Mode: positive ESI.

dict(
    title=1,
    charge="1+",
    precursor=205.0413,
    ms2={92.0767: 43, 92.0820: 74, 117.8905: 30, 131.9740: 34, 135.1165: 38, 141.0698: (179, "C11H9+ (CHClO lost)"), 145.1004: 30, 149.0234: 171, 163.0757: 38, 169.0650: (162, "C12H9O+ (HCl lost)"), 170.0723: (223, "C12H10O+•"), 177.1640: 31, 205.0414: (1000, "precursor")}
)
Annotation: Ion formula probably C12H10ClO+. This spectrum alone may not be enough to confirm it. (p = 0.84). It comes off at 12.9 min.

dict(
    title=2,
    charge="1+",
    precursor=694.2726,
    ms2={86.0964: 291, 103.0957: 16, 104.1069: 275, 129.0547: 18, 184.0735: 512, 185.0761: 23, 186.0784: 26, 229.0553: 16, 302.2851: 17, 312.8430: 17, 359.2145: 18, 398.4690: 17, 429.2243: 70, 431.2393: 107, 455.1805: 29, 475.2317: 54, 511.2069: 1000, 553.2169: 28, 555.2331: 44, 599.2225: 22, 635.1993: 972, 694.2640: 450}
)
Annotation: Neutral losses: C3H9N to 635.1993. By mass alone: 104.1069 C5H14NO+, 86.0964 C5H12N+. Candidate ion formulas, none certain: C37H41N3NaO9+ (94% of fragment height). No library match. It comes off at 13.2 min.

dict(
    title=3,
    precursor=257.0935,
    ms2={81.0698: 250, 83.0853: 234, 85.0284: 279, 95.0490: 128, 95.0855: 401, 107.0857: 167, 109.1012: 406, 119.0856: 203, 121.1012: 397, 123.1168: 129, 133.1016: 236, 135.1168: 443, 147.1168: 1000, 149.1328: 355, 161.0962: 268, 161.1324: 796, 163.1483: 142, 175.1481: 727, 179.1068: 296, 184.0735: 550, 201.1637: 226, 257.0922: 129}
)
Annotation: By mass alone: 161.1324 C12H17+, 149.1328 C11H17+, 147.1168 C11H15+, 135.1168 C10H15+, 133.1016 C10H13+, 123.1168 C9H15+, 121.1012 C9H13+, 119.0856 C9H11+, 109.1012 C8H13+, 107.0857 C8H11+, 95.0855 C7H11+, 95.0490 C6H7O+, 85.0284 C4H5O2+, 83.0853 C6H11+, 81.0698 C6H9+. No confident formula. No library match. It comes off at 13.2 min.

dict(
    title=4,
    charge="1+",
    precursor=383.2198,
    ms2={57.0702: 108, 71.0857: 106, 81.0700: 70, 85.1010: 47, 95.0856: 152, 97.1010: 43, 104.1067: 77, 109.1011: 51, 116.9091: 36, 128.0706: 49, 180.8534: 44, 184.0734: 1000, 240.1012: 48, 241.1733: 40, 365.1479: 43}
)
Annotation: By mass alone: 109.1011 C8H13+, 104.1067 C5H14NO+, 95.0856 C7H11+, 81.0700 C6H9+, 71.0857 C5H11+, 57.0702 C4H9+. Candidate ion formulas, none certain: C17H36O7P+ (66% of fragment height). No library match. It comes off at 13.3 min.

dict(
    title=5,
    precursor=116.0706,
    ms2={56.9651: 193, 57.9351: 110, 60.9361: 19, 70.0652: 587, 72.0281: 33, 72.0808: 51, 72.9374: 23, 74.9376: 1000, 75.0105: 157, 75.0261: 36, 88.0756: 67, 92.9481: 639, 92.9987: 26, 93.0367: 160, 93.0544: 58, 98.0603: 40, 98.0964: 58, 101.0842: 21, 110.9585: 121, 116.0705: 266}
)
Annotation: Composition C5H10NO2+; not identified further. Some main peaks are unassigned, so the spectrum may be mixed. It comes off at 11.8 min.

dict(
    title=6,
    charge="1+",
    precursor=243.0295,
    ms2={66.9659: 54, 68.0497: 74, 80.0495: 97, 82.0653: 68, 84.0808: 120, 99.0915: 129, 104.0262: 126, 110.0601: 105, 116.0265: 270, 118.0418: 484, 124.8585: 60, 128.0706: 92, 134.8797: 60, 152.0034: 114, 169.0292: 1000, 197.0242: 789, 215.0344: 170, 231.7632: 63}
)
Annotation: Neutral losses: CO to 215.0344, CH2O2 to 197.0242, C2H2O3 to 169.0292. By mass alone: 110.0601 C6H8NO+, 82.0653 C5H8N+, 80.0495 C5H6N+, 68.0497 C4H6N+. No confident formula. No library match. It comes off at 11.6 min.

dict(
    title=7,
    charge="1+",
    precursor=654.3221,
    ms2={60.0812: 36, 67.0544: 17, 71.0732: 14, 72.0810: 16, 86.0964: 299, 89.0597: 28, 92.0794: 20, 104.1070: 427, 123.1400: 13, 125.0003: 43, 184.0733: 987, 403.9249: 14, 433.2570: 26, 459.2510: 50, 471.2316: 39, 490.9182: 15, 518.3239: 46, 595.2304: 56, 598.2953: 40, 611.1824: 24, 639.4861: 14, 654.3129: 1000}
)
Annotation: By mass alone: 104.1070 C5H14NO+, 86.0964 C5H12N+. Candidate ion formulas, none certain: C27H54NNaO13P+ (82% of fragment height). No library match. It comes off at 13.2 min.

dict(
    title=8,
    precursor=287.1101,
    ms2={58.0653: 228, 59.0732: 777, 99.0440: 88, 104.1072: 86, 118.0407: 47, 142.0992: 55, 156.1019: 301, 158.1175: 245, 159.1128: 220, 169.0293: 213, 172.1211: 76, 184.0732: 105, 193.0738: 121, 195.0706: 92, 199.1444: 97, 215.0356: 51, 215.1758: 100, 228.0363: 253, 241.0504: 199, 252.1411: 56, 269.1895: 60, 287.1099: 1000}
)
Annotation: Neutral losses: C3H9N to 228.0363. By mass alone: 156.1019 C8H14NO2+, 104.1072 C5H14NO+, 99.0440 C5H7O2+, 58.0653 C3H8N+. No confident formula. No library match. It comes off at 11.8 min.

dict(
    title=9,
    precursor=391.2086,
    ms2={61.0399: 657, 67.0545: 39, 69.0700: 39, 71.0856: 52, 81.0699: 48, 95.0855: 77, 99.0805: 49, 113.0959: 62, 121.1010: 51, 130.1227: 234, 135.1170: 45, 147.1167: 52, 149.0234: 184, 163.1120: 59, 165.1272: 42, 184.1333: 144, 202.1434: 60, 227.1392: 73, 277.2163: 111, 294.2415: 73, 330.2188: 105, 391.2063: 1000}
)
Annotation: By mass alone: 165.1272 C11H17O+, 163.1120 C11H15O+, 147.1167 C11H15+, 135.1170 C10H15+, 130.1227 C7H16NO+, 121.1010 C9H13+, 113.0959 C7H13O+, 99.0805 C6H11O+, 95.0855 C7H11+, 81.0699 C6H9+, 71.0856 C5H11+, 69.0700 C5H9+, 67.0545 C5H7+. No confident formula. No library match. It comes off at 13.1 min.

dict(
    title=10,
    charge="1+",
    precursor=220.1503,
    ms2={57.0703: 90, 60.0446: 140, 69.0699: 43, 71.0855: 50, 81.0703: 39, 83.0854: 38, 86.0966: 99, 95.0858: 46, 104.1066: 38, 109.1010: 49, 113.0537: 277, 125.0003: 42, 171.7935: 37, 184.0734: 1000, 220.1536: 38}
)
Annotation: No confident formula. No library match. It comes off at 13.4 min.

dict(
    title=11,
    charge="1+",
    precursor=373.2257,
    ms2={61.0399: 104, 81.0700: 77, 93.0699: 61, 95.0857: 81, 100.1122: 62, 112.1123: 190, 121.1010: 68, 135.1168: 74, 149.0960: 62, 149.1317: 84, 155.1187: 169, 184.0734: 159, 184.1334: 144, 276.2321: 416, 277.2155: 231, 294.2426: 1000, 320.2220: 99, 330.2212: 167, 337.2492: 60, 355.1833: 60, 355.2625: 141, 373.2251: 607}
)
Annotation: Neutral losses: HNCO to 330.2212. By mass alone: 149.0960 C10H13O+, 135.1168 C10H15+, 121.1010 C9H13+, 112.1123 C7H14N+, 100.1122 C6H14N+, 95.0857 C7H11+, 93.0699 C7H9+, 81.0700 C6H9+. No confident formula. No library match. It comes off at 13.3 min.

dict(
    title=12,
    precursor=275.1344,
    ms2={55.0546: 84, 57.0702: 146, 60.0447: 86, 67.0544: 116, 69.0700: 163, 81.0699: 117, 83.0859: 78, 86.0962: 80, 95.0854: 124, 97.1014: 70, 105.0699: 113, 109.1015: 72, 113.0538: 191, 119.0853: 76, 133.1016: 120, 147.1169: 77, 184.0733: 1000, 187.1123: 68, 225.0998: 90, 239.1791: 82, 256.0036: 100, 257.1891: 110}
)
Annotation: By mass alone: 119.0853 C9H11+, 86.0962 C5H12N+, 69.0700 C5H9+, 67.0544 C5H7+, 60.0447 C2H6NO+, 57.0702 C4H9+, 55.0546 C4H7+. No confident formula. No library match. It comes off at 13.3 min.

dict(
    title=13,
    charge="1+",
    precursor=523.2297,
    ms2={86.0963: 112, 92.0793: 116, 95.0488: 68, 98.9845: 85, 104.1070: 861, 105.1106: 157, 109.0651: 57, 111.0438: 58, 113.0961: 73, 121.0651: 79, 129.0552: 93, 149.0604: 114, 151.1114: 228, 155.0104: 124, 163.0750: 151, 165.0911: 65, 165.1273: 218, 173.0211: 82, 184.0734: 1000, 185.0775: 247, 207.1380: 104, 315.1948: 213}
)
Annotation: By mass alone: 165.1273 C11H17O+, 165.0911 C10H13O2+, 151.1114 C10H15O+, 121.0651 C8H9O+, 113.0961 C7H13O+, 111.0438 C6H7O2+, 109.0651 C7H9O+, 104.1070 C5H14NO+, 95.0488 C6H7O+, 86.0963 C5H12N+. No confident formula. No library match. It comes off at 12.7 min.

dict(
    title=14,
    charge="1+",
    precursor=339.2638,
    ms2={61.0398: 99, 67.0544: (67, "C5H7+"), 69.0699: (37, "C5H9+"), 81.0699: (116, "C6H9+"), 92.0809: 38, 95.0854: (128, "C7H11+"), 109.1010: (81, "C8H13+"), 123.1167: (60, "C9H15+"), 137.0960: (46, "C9H13O+"), 137.1329: (67, "C10H17+"), 154.1227: (154, "C9H16NO+"), 172.1331: (230, "C9H18NO2+"), 173.1318: (36, "C13H17+"), 197.1279: (44, "C10H17N2O2+"), 215.1394: (30, "C10H19N2O3+"), 261.2211: (29, "C18H29O+ (CH6N2O2 lost)"), 278.2480: (68, "C18H32NO+ (CH3NO2 lost)"), 279.2313: (140, "C18H31O2+ (CH4N2O lost)"), 296.2582: (313, "C18H34NO2+ (HNCO lost)"), 304.2261: (114, "C19H30NO2+ (H2O + NH3 lost)"), 322.2371: (38, "C19H32NO3+ (NH3 lost)"), 339.2640: (1000, "precursor")}
)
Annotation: Likely 9-(carbamoylamino)octadeca-10,12-dienoic acid, CCCCCC=CC=CC(CCCCCCCC(=O)O)NC(N)=O or a close isomer (C19H34N2O3, [M+H]+). (p = 0.73). It comes off at 13.2 min.
Ranked candidates for C19H34N2O3 [M+H]+: 73% 9-(carbamoylamino)octadeca-10,12-dienoic acid, CCCCCC=CC=CC(CCCCCCCC(=O)O)NC(N)=O; 27% something else

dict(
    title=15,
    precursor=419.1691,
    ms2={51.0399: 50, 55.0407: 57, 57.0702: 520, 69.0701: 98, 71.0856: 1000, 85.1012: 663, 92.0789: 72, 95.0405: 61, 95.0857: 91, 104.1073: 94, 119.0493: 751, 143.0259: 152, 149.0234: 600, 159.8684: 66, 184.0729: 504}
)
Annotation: Candidate ion formulas, none certain: C22H27O8+ (74% of fragment height). If right, neutral C22H26O8, [M+H]+. If C22H27O8+: peaks explained: 149.0234 C8H5O3+, 119.0493 C8H7O+, 95.0857 C7H11+, 85.1012 C6H13+, 71.0856 C5H11+, 69.0701 C5H9+, 57.0702 C4H9+. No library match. It comes off at 13.2 min.

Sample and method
Organism: Homo sapiens
Run details: method: LC-MS/MS positive, data-dependent MS2 setting IE1; material: serum
Dataset: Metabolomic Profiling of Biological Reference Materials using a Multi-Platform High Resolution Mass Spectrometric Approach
